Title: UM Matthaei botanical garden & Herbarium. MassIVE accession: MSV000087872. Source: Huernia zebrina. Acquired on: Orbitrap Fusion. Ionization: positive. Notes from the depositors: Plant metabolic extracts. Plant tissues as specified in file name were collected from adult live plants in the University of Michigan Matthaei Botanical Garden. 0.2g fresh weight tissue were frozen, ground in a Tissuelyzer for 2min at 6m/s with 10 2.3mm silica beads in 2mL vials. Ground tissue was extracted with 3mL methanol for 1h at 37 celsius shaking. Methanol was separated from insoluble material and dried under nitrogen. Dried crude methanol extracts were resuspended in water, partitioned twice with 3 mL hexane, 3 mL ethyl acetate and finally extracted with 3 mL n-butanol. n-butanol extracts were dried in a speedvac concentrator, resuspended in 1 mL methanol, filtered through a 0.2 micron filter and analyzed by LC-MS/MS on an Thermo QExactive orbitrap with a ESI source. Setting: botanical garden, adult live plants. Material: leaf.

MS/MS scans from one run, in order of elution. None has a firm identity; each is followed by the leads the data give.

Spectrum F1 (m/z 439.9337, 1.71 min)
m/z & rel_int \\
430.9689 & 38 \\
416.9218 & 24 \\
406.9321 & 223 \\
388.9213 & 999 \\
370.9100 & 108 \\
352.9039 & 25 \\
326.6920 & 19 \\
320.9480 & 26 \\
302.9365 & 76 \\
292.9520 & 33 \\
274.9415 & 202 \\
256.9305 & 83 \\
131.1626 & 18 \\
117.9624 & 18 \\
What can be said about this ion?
Reads as inorganic or metal-containing ion.

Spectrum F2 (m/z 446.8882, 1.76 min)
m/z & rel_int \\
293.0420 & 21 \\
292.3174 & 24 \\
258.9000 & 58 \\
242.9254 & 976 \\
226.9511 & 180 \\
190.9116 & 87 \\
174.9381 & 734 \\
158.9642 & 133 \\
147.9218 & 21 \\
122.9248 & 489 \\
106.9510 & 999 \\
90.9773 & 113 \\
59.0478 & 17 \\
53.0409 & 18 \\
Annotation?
Reads as inorganic or metal-containing ion.

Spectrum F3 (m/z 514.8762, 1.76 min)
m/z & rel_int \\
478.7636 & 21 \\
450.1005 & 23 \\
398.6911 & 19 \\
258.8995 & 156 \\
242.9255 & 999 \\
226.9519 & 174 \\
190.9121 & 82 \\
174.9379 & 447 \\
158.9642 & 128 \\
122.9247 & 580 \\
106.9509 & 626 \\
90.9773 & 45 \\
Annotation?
Reads as inorganic or metal-containing ion.

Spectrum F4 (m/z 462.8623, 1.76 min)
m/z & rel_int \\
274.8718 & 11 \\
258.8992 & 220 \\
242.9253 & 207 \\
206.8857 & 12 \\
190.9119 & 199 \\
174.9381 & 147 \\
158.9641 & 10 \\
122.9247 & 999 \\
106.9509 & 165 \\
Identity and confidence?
Reads as inorganic or metal-containing ion.

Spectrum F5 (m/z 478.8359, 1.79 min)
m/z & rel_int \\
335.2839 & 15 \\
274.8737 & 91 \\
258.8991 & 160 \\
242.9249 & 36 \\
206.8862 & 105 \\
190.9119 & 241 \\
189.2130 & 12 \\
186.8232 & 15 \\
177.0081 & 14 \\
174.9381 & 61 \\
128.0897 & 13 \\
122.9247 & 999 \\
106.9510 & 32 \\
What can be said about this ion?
Reads as inorganic or metal-containing ion.

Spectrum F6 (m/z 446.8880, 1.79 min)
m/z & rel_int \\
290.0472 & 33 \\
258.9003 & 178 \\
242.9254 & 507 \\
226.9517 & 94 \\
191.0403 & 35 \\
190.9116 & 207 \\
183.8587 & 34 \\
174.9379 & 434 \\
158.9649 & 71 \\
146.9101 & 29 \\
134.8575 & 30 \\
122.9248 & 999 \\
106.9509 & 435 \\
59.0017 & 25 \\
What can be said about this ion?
Reads as inorganic or metal-containing ion. This scan alone may not settle the call.

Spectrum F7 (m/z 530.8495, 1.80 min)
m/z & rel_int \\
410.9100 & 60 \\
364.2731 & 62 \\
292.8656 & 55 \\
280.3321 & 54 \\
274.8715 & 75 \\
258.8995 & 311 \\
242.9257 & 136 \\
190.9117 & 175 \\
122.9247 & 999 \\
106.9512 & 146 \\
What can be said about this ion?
Reads as inorganic or metal-containing ion.

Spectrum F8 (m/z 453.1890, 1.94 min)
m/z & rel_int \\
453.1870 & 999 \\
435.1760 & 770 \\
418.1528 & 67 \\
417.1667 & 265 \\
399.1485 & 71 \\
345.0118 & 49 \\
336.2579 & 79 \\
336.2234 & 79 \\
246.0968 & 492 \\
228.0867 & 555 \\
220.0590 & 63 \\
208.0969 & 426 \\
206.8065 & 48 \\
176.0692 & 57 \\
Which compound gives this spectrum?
Best ion formula, uncertain: C21H29N2O9+.
Peak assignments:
- 453.1870: C21H29N2O9+ (precursor)
- 435.1760: C21H27N2O8+ loss of H2O
- 417.1667: C21H25N2O7+ loss of 2 H2O
- 246.0968: C10H16NO6+
- 228.0867: C10H14NO5+
- 208.0969: C11H14NO3+

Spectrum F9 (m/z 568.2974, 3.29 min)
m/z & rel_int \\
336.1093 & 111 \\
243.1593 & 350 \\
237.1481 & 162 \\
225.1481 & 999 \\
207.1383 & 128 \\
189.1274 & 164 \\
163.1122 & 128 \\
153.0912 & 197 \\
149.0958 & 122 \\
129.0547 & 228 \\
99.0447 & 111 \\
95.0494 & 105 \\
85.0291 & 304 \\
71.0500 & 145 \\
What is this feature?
C25H46NO13+; most likely C25H42O13 as [M+NH4]+. No structure assigned.
Peak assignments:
- 243.1593: C13H23O4+
- 237.1481: C14H21O3+
- 225.1481: C13H21O3+
- 207.1383: C13H19O2+
- 189.1274: C13H17O+
- 163.1122: C11H15O+
- 153.0912: C9H13O2+
- 149.0958: C10H13O+
- 129.0547: C6H9O3+
- 99.0447: C5H7O2+
- 95.0494: C6H7O+
- 85.0291: C4H5O2+
- 71.0500: C4H7O+

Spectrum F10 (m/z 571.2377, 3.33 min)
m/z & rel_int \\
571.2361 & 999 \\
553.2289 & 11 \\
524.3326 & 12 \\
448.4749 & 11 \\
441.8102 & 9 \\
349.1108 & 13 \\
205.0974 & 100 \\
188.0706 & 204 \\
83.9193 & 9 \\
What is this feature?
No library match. Ranked ion formulas (unconfirmed): C40H31N2O2+ (71% of fragment height).

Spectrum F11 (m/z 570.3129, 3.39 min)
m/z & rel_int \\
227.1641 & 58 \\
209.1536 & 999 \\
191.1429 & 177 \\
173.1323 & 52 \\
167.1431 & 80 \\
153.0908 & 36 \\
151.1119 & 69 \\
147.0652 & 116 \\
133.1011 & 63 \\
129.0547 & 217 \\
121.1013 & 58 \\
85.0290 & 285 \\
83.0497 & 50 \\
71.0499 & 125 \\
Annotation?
Best ion formula, uncertain: C25H48NO13+.
Peak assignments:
- 227.1641: C13H23O3+
- 209.1536: C13H21O2+
- 191.1429: C13H19O+
- 173.1323: C13H17+
- 167.1431: C11H19O+
- 151.1119: C10H15O+
- 147.0652: C6H11O4+
- 133.1011: C10H13+
- 129.0547: C6H9O3+
- 121.1013: C9H13+
- 85.0290: C4H5O2+
- 83.0497: C5H7O+
- 71.0499: C4H7O+

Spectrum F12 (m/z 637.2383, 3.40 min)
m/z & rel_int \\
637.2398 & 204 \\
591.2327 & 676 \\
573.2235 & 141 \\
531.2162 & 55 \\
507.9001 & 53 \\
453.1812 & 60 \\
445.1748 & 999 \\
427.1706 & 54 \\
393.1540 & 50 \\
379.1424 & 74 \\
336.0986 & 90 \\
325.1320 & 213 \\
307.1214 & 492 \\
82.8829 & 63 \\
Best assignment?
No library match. Ranked ion formulas (unconfirmed): C33H37N2O11+ (76% of fragment height). Losses from the precursor: CH2O2 to 591.2327, CH2O2 + H2O to 573.2235.

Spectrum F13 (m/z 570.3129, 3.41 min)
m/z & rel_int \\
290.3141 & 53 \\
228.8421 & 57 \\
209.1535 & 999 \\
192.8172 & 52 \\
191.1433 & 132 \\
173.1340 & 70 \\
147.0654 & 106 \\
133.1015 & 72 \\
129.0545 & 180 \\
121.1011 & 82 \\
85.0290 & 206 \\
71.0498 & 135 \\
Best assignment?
Best ion formula, uncertain: C25H48NO13+.
Peak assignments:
- 209.1535: C13H21O2+
- 191.1433: C13H19O+
- 147.0654: C6H11O4+
- 133.1015: C10H13+
- 129.0545: C6H9O3+
- 121.1011: C9H13+
- 85.0290: C4H5O2+
- 71.0498: C4H7O+

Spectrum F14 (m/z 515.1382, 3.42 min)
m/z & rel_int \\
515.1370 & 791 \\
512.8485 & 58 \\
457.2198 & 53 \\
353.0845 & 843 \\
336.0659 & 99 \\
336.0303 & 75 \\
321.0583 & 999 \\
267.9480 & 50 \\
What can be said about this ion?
[M+Na]+ of C20H28O14; a weak lead is 6-O-Vanilloylsucrose, COc1cc(C(=O)OCC2OC(OC3(CO)OC(CO)C(O)C3O)C(O)C(O)C2O)ccc1O or something close to it. This scan alone may not settle the call.
Structure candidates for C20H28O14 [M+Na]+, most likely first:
- 6-O-Vanilloylsucrose, COc1cc(C(=O)OCC2OC(OC3(CO)OC(CO)C(O)C3O)C(O)C(O)C2O)ccc1O, p=0.41
- other, p=0.59
Peak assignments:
- 515.1370: C20H28NaO14+ (precursor)
- 353.0845: C14H18NaO9+ loss of C6H10O5
- 321.0583: C13H14NaO8+ loss of C7H14O6

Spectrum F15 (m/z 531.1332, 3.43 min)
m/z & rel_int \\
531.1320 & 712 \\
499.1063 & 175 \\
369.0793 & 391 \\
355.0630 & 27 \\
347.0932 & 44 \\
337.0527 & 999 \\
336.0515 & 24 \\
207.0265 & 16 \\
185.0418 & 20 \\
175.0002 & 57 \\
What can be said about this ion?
Best ion formula, uncertain: C20H28NaO15+.
Peak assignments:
- 531.1320: C20H28NaO15+ (precursor)
- 499.1063: C19H24NaO14+ loss of CH4O
- 369.0793: C14H18NaO10+ loss of C6H10O5
- 337.0527: C13H14NaO9+ loss of C7H14O6
- 175.0002: C7H4NaO4+

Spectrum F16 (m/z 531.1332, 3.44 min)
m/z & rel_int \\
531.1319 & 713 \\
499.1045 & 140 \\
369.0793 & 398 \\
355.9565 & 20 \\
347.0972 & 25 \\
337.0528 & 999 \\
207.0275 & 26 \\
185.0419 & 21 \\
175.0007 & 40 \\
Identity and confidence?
Best ion formula, uncertain: C20H28NaO15+.
Peak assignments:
- 531.1319: C20H28NaO15+ (precursor)
- 499.1045: C19H24NaO14+ loss of CH4O
- 369.0793: C14H18NaO10+ loss of C6H10O5
- 337.0528: C13H14NaO9+ loss of C7H14O6
- 175.0007: C7H4NaO4+

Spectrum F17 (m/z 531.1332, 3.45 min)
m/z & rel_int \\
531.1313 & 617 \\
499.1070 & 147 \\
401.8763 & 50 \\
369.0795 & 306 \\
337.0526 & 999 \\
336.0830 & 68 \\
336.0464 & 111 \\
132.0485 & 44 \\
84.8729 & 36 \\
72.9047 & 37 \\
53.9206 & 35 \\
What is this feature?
Best ion formula, uncertain: C20H28NaO15+.
Peak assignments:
- 531.1313: C20H28NaO15+ (precursor)
- 499.1070: C19H24NaO14+ loss of CH4O
- 369.0795: C14H18NaO10+ loss of C6H10O5
- 337.0526: C13H14NaO9+ loss of C7H14O6
- 336.0464: C13H13NaO9+•

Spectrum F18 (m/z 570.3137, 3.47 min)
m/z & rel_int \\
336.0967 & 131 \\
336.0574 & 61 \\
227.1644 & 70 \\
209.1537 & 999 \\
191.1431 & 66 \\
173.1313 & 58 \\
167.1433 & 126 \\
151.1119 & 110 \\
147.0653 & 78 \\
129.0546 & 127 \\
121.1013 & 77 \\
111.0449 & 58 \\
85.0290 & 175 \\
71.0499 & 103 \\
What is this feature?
Best ion formula, uncertain: C25H48NO13+.
Peak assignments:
- 227.1644: C13H23O3+
- 209.1537: C13H21O2+
- 191.1431: C13H19O+
- 167.1433: C11H19O+
- 151.1119: C10H15O+
- 147.0653: C6H11O4+
- 129.0546: C6H9O3+
- 121.1013: C9H13+
- 111.0449: C6H7O2+
- 85.0290: C4H5O2+
- 71.0499: C4H7O+

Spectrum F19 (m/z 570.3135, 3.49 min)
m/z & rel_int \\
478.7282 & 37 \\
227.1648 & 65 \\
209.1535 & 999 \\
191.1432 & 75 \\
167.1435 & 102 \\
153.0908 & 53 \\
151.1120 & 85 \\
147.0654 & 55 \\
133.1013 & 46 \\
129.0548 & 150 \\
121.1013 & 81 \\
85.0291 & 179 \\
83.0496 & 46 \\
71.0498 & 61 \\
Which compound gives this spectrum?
Best ion formula, uncertain: C25H48NO13+.
Peak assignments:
- 227.1648: C13H23O3+
- 209.1535: C13H21O2+
- 191.1432: C13H19O+
- 167.1435: C11H19O+
- 153.0908: C9H13O2+
- 151.1120: C10H15O+
- 147.0654: C6H11O4+
- 133.1013: C10H13+
- 129.0548: C6H9O3+
- 121.1013: C9H13+
- 85.0291: C4H5O2+
- 83.0496: C5H7O+
- 71.0498: C4H7O+

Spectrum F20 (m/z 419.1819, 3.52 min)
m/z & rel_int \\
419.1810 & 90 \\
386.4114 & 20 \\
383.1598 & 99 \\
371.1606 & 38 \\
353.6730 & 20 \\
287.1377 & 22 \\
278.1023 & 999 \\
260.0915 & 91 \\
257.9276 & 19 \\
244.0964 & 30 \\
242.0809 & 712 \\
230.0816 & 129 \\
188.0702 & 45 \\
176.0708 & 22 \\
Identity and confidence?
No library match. Ranked ion formulas (unconfirmed): C21H27N2O7+ (82% of fragment height).

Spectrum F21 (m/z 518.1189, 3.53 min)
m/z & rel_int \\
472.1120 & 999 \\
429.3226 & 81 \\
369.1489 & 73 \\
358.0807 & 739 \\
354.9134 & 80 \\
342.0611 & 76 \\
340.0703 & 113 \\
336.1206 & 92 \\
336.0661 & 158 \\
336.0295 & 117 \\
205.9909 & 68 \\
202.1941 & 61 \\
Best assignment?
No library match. Ranked ion formulas (unconfirmed): C26H20N3O9+ (78% of fragment height).

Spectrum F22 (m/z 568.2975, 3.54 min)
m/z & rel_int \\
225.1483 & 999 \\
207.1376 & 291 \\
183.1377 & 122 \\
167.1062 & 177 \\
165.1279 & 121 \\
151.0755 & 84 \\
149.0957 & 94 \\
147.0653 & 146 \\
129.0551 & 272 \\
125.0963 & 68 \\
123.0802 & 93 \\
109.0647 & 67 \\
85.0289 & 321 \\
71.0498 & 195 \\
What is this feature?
C25H46NO13+; most likely C25H42O13 as [M+NH4]+. No structure assigned.
Peak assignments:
- 225.1483: C13H21O3+
- 207.1376: C13H19O2+
- 183.1377: C11H19O2+
- 167.1062: C10H15O2+
- 165.1279: C11H17O+
- 151.0755: C9H11O2+
- 149.0957: C10H13O+
- 147.0653: C6H11O4+
- 129.0551: C6H9O3+
- 125.0963: C8H13O+
- 123.0802: C8H11O+
- 109.0647: C7H9O+
- 85.0289: C4H5O2+
- 71.0498: C4H7O+

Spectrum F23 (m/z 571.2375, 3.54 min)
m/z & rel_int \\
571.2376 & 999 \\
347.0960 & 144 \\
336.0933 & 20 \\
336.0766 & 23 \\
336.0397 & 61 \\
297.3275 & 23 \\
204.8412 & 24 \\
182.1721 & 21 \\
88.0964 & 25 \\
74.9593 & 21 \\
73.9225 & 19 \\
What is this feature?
Ion formula C25H40NaO13+; adduct and structure open. This scan alone may not settle the call.

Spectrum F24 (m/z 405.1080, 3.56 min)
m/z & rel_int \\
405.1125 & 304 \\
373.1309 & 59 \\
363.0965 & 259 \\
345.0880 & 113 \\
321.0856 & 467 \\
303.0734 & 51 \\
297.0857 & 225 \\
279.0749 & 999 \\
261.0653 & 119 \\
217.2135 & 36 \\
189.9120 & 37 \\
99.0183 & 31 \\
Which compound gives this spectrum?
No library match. Ranked ion formulas (unconfirmed): C14H21N4O8S+ (86% of fragment height). Losses from the precursor: C2H2O to 363.0965, C2H4O2 to 345.0880.

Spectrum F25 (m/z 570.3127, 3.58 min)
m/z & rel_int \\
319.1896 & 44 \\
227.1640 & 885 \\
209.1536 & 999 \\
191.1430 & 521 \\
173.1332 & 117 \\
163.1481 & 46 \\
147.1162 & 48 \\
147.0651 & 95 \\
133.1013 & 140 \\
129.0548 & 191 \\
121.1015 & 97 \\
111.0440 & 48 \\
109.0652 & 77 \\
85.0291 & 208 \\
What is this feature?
Best ion formula, uncertain: C25H48NO13+.
Peak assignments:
- 227.1640: C13H23O3+
- 209.1536: C13H21O2+
- 191.1430: C13H19O+
- 173.1332: C13H17+
- 163.1481: C12H19+
- 147.1162: C11H15+
- 147.0651: C6H11O4+
- 133.1013: C10H13+
- 129.0548: C6H9O3+
- 121.1015: C9H13+
- 111.0440: C6H7O2+
- 109.0652: C7H9O+
- 85.0291: C4H5O2+

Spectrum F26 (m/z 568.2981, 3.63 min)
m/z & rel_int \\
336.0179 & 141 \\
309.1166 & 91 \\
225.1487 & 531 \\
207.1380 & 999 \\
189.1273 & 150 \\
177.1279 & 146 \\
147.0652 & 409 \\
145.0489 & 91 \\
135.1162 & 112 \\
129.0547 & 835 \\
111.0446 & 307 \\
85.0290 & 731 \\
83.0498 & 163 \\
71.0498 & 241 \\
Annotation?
C25H46NO13+; most likely C25H42O13 as [M+NH4]+. No structure assigned.
Peak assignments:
- 225.1487: C13H21O3+
- 207.1380: C13H19O2+
- 189.1273: C13H17O+
- 177.1279: C12H17O+
- 147.0652: C6H11O4+
- 135.1162: C10H15+
- 129.0547: C6H9O3+
- 111.0446: C6H7O2+
- 85.0290: C4H5O2+
- 83.0498: C5H7O+
- 71.0498: C4H7O+

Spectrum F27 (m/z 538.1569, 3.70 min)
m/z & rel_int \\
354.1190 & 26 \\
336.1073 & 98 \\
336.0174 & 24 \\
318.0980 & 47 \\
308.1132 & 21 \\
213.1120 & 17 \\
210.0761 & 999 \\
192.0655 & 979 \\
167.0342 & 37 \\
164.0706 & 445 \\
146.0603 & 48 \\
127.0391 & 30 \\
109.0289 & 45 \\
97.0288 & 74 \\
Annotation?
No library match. Ranked ion formulas (unconfirmed): C24H28NO13+ (95% of fragment height). If right, neutral C24H24O13, [M+NH4]+. If C24H28NO13+: fragment formulas: 336.1073 C16H18NO7+, 318.0980 C16H16NO6+, 210.0761 C10H12NO4+, 192.0655 C10H10NO3+, 164.0706 C9H10NO2+, 109.0289 C6H5O2+, 97.0288 C5H5O2+.

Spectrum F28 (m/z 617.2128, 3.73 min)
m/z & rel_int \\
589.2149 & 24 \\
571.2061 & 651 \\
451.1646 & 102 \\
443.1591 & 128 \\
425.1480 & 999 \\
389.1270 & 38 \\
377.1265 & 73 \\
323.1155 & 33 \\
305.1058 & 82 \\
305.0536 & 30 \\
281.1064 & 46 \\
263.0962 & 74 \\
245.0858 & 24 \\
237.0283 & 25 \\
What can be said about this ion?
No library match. Ranked ion formulas (unconfirmed): C25H37N4O12S+ (100% of fragment height). Losses from the precursor: CH2O2 to 571.2061.

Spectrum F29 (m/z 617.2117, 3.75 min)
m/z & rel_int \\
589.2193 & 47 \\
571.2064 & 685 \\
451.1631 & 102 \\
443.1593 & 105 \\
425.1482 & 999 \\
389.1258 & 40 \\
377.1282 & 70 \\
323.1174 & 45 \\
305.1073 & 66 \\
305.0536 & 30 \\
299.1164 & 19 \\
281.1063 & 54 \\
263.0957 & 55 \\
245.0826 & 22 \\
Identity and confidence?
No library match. Ranked ion formulas (unconfirmed): C33H33N2O10+ (90% of fragment height). Losses from the precursor: CH2O2 to 571.2064.
